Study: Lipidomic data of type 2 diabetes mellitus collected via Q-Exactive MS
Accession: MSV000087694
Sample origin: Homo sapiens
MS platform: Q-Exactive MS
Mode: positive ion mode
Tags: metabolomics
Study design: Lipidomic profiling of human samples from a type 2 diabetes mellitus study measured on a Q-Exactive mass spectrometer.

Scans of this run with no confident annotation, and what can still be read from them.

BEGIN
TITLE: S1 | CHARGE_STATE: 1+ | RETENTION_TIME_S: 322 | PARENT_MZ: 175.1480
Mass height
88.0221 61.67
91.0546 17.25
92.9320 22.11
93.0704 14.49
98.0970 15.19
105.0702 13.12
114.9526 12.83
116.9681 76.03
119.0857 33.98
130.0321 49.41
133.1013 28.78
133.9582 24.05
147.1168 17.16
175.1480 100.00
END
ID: Best ion formula, uncertain: C13H19+. Possibly formed in the source. Some main peaks are unassigned, so the spectrum may be mixed.

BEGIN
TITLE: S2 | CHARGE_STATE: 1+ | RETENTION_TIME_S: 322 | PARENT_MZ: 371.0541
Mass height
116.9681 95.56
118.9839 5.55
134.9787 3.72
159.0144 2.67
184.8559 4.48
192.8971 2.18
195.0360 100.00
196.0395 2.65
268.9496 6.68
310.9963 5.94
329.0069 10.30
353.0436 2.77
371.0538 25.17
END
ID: Likely metal adduct ion. (p = 0.78)

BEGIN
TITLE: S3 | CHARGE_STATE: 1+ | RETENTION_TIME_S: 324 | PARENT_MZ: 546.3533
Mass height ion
60.0814 2.36
71.0862 3.75
72.0816 3.78
85.1016 2.94
86.0969 19.93 C5H12N+
95.0860 2.35
104.1073 100.00 C5H14NO+
116.9681 2.62
146.9815 23.75 C2H5NaO4P+
195.0356 2.85
341.3043 9.75
487.2787 48.54
488.2777 4.52
546.3519 61.91 C26H54NNaO7P+ (precursor)
END
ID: Ion C26H54NNaO7P+, likely [M+Na]+ of C26H54NO7P; structure open. (p = 0.98)

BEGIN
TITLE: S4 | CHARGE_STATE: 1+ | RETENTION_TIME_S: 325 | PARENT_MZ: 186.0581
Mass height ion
83.0861 0.76 C6H11+
84.9601 6.82
88.0220 3.10 C3H6NS+ loss of C5H6O2
93.0576 4.07 C6H7N+•
102.9705 0.85
106.0654 15.65 C7H8N+ loss of CH4O2S
130.1592 2.22
168.0473 4.52 C8H10NOS+ loss of H2O
186.0579 100.00 C8H12NO2S+ (precursor)
END
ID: Best ion formula, uncertain: C8H12NO2S+. (p = 0.62)

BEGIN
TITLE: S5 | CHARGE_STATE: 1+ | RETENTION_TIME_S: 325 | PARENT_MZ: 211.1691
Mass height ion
55.0550 19.04 C4H7+
67.0549 47.39 C5H7+
69.0705 27.20 C5H9+
81.0704 50.05 C6H9+
83.0861 33.15 C6H11+
93.0703 19.31 C7H9+
95.0859 100.00 C7H11+
97.1016 22.63 C7H13+
108.9268 30.64
109.1014 48.93 C8H13+
119.0857 22.57
133.1012 24.93 C10H13+ loss of C3H10O2
175.1478 42.33 C13H19+ loss of 2 H2O
193.1579 17.83
END
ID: Likely the lipid FA 13:1;O (C13H24O3, [M+H-H2O]+). (p = 0.74)

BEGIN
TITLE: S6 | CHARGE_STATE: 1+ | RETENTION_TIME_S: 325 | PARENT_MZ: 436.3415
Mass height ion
57.0706 10.11 C4H9+
69.0706 3.87
71.0861 21.09 C5H11+
73.0290 2.78
81.0706 2.71
89.0602 3.63
109.1014 2.64
110.0716 38.75
149.0231 100.00 C8H5O3+
156.0764 16.32
167.0338 14.89 C8H7O4+
170.0921 3.46
279.1584 3.84
391.3416 3.15
END
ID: Ion C26H46NO4+, likely [M+NH4]+ of C26H42O4; structure open. Class: Benzene and substituted derivatives. This scan alone may not settle the call. (p = 0.87).
Candidates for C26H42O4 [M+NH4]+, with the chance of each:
- 10% Dinonyl phthalate, CCCCCCCCCOC(=O)c1ccccc1C(=O)OCCCCCCCCC
- 5% Octyl decyl phthalate, CCCCCCCCCCOC(=O)c1ccccc1C(=O)OCCCCCCCC
- 3% 1-O-heptyl 2-O-undecyl benzene-1,2-dicarboxylate, CCCCCCCCCCCOC(=O)c1ccccc1C(=O)OCCCCCCC
- 3% bis(2-ethylheptyl) benzene-1,2-dicarboxylate, CCCCCC(CC)COC(=O)c1ccccc1C(=O)OCC(CC)CCCCC
- 79% not listed

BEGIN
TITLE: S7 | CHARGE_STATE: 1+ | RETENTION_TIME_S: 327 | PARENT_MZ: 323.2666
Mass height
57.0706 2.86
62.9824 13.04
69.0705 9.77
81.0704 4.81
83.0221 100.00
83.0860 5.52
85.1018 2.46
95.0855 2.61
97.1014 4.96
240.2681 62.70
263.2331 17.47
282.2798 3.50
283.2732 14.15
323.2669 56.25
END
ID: Fragments with one fitting formula: 83.0860 C6H11+, 69.0705 C5H9+. No formula scored well. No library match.

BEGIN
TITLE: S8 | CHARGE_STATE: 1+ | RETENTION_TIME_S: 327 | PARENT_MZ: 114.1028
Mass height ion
55.0187 5.81
56.0502 2.01
58.0659 4.68 C3H8N+ loss of C2H4N2
70.0658 3.83
71.0610 100.00 C3H7N2+ loss of C2H5N
72.0450 6.01
72.0814 9.24 C4H10N+ loss of CH2N2
88.9372 8.94
96.0812 12.45
114.1029 63.18 C5H12N3+ (precursor)
END
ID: Ion C5H12N3+, likely [M+H]+ of C5H11N3; structure open. (p = 0.73)

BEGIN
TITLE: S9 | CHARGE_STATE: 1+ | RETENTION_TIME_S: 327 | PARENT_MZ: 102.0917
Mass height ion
53.0030 30.14
58.0658 16.40 C3H8N+ loss of C2H4O
59.0499 100.00 C3H7O+ loss of C2H5N
60.0451 20.87 C2H6NO+ loss of C3H6
60.0533 6.94
60.0815 2.44
61.0292 41.60
67.9900 4.96
72.0814 7.76 C4H10N+ loss of CH2O
74.0971 44.84 C4H12N+ loss of CO
84.0815 4.66 C5H10N+ loss of H2O
84.0892 4.99
102.0918 12.62 C5H12NO+ (precursor)
END
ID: Best ion formula, uncertain: C5H12NO+. (p = 0.90)

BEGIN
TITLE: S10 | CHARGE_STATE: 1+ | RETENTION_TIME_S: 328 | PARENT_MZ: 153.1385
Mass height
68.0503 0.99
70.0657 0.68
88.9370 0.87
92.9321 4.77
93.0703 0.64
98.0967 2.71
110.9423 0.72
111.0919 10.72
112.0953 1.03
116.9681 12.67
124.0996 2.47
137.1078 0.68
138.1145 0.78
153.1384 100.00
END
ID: Ion formula C9H17N2+; adduct and structure open.

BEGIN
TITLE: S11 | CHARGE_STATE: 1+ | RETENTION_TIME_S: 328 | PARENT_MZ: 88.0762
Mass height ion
70.0658 31.86 C4H8N+ loss of H2O
72.0450 13.92 C3H6NO+ loss of CH4
72.0813 2.37
72.9986 2.33
88.0761 100.00 C4H10NO+ (precursor)
END
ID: Ion C4H10NO+, likely [M+H]+ of C4H9NO; structure open. (p = 0.83)

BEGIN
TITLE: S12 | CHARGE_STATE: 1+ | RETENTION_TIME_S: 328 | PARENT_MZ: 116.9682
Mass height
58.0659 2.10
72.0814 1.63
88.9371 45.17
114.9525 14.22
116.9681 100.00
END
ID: Likely inorganic or metal-containing ion. (p = 0.80)

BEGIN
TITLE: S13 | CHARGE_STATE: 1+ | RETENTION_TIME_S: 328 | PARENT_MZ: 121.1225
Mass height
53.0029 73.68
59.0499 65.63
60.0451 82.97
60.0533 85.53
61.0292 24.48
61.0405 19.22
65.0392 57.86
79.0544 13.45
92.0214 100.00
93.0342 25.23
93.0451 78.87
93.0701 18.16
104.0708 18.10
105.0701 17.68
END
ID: No formula scored well. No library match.

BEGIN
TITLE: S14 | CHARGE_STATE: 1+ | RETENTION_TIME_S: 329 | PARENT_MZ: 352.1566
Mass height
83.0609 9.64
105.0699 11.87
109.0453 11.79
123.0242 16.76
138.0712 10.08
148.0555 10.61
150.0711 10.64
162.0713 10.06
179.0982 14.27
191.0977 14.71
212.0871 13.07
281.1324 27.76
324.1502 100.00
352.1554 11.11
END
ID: Fragments with one fitting formula: 105.0699 C8H9+, 83.0609 C4H7N2+. No formula scored well. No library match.

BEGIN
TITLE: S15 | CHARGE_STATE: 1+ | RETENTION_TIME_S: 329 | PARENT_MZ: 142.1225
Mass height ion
55.0551 2.10
58.0659 35.94 C3H8N+ loss of C5H8O
60.0451 5.77 C2H6NO+ loss of C6H10
71.0610 5.94
72.0450 6.04 C3H6NO+ loss of C5H10
83.0861 9.63 C6H11+ loss of C2H5NO
84.0813 100.00 C5H10N+ loss of C3H6O
85.0845 2.69
98.9845 2.32
100.1124 5.22 C6H14N+ loss of C2H2O
142.1225 55.66 C8H16NO+ (precursor)
END
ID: Ion C8H16NO+, likely [M+H]+ of C8H15NO; structure open. (p = 0.72)

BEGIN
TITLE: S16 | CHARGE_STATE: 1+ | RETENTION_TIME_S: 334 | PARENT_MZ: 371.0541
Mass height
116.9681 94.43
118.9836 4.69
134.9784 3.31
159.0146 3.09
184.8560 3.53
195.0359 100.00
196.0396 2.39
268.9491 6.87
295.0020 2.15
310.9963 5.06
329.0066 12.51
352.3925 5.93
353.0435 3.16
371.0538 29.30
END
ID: Likely metal adduct ion. (p = 0.78)

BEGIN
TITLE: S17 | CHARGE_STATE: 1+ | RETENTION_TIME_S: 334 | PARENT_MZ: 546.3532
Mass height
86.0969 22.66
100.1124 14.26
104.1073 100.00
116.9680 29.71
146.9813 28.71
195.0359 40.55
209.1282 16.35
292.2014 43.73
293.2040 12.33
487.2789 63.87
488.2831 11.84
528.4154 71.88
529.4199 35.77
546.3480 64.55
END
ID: Fragments with one fitting formula: 104.1073 C5H14NO+, 100.1124 C6H14N+, 86.0969 C5H12N+. No formula scored well. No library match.

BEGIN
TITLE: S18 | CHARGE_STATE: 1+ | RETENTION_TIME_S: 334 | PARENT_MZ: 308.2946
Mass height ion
55.0551 12.40 C4H7+
67.0549 11.08 C5H7+
69.0704 34.57 C5H9+
72.0449 53.66 C3H6NO+
81.0704 30.32 C6H9+
83.0859 24.46 C6H11+
95.0858 39.14 C7H11+
97.1016 12.62 C7H13+
109.1013 23.89 C8H13+
123.1168 11.69 C9H15+
149.0233 33.11
266.2835 58.15
291.2674 20.87
308.2944 100.00 C20H38NO+ (precursor)
END
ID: Ion formula C20H38NO+; adduct and structure open. (p = 0.98)

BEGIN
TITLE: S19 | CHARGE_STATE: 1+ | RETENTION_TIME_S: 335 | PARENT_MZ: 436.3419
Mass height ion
57.0707 7.65 C4H9+
71.0862 19.32 C5H11+
73.0290 3.11
89.0602 3.27
149.0232 100.00 C8H5O3+
150.0265 5.27
167.0338 14.32 C8H7O4+
279.1581 6.65
END
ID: Ion C26H46NO4+, likely [M+NH4]+ of C26H42O4; structure open. (p = 0.92).
Candidates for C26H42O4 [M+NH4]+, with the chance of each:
- 11% Dinonyl phthalate, CCCCCCCCCOC(=O)c1ccccc1C(=O)OCCCCCCCCC
- 5% Octyl decyl phthalate, CCCCCCCCCCOC(=O)c1ccccc1C(=O)OCCCCCCCC
- 4% 1-O-heptyl 2-O-undecyl benzene-1,2-dicarboxylate, CCCCCCCCCCCOC(=O)c1ccccc1C(=O)OCCCCCCC
- 3% bis(2-ethylheptyl) benzene-1,2-dicarboxylate, CCCCCC(CC)COC(=O)c1ccccc1C(=O)OCC(CC)CCCCC
- 77% not listed

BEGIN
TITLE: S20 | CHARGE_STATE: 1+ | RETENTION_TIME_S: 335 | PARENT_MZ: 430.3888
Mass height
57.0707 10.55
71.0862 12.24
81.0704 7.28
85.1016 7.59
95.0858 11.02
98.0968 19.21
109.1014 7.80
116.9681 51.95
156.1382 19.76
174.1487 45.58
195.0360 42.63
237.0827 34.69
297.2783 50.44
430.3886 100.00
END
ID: Ion C25H52NO4+, likely [M+H]+ of C25H51NO4; structure open.

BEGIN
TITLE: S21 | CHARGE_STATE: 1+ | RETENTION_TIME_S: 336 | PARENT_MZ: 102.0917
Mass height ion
53.0030 32.93
55.0186 3.16
58.0659 18.43 C3H8N+ loss of C2H4O
59.0499 100.00 C3H7O+ loss of C2H5N
60.0452 18.39 C2H6NO+ loss of C3H6
60.0533 7.41
60.0815 3.87
61.0292 44.13
67.9899 4.62
72.0815 7.24 C4H10N+ loss of CH2O
74.0970 53.02 C4H12N+ loss of CO
84.0813 4.96 C5H10N+ loss of H2O
84.0893 5.41
102.0918 13.00 C5H12NO+ (precursor)
END
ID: Best ion formula, uncertain: C5H12NO+. (p = 0.90)

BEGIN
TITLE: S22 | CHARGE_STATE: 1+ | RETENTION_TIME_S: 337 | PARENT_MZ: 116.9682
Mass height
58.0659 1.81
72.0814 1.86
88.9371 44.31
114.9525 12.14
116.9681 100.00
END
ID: Likely inorganic or metal-containing ion. (p = 0.80)

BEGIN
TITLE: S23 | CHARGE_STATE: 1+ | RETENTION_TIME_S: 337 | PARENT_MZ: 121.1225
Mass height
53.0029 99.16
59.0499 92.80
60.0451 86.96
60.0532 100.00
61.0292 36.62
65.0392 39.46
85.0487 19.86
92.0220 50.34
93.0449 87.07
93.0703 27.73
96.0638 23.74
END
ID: No formula scored well. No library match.

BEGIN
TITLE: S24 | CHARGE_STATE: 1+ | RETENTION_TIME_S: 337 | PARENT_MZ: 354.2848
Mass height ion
57.0707 36.08 C4H9+
69.0706 100.00 C5H9+
71.0862 35.99 C5H11+
72.0814 87.79
83.0860 53.22 C6H11+
85.1016 23.10 C6H13+
95.0858 16.41 C7H11+
97.1016 56.35 C7H13+
103.0758 24.30 C5H11O2+
109.1015 13.61 C8H13+
111.1170 30.96 C8H15+
118.0863 65.82
267.2670 42.92
338.3777 83.01
END
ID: Ion formula C17H40NO6+; adduct and structure open. Class: Organooxygen compounds. This scan alone may not settle the call. (p = 0.97)

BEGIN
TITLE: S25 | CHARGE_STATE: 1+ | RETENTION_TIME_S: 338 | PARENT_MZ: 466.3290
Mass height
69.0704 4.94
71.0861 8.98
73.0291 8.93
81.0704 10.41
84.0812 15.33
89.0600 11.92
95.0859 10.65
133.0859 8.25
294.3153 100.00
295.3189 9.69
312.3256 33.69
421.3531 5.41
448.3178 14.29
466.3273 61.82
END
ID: Fragments with one fitting formula: 133.0859 C6H13O3+, 95.0859 C7H11+, 89.0600 C4H9O2+, 84.0812 C5H10N+, 81.0704 C6H9+, 73.0291 C3H5O2+, 71.0861 C5H11+. No formula scored well. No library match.

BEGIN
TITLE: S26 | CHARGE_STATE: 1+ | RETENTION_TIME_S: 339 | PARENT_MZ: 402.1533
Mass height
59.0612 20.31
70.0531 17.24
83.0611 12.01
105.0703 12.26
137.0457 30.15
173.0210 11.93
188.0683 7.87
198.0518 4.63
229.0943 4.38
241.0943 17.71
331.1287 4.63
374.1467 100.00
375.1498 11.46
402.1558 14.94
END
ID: Fragments with one fitting formula: 137.0457 C5H5N4O+, 105.0703 C8H9+, 83.0611 C4H7N2+. No formula scored well. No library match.

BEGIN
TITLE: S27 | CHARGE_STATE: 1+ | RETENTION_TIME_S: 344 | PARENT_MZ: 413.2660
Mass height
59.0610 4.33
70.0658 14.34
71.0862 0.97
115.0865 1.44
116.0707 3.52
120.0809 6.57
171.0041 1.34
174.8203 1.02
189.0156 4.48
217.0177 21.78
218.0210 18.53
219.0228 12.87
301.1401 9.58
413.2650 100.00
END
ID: Fragments with one fitting formula: 120.0809 C8H10N+, 116.0707 C5H10NO2+, 115.0865 C5H11N2O+, 70.0658 C4H8N+, 59.0610 C2H7N2+. No formula scored well. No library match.

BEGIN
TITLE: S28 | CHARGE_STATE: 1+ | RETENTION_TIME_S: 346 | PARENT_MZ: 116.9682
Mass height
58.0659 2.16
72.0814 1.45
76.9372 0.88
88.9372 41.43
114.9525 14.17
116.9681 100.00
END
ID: Likely inorganic or metal-containing ion. (p = 0.80)

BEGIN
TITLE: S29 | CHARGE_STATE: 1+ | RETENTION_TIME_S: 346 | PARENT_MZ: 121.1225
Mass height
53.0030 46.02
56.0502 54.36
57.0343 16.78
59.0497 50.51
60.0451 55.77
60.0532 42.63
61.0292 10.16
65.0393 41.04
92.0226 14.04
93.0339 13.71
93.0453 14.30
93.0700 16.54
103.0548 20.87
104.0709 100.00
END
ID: No formula scored well. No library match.
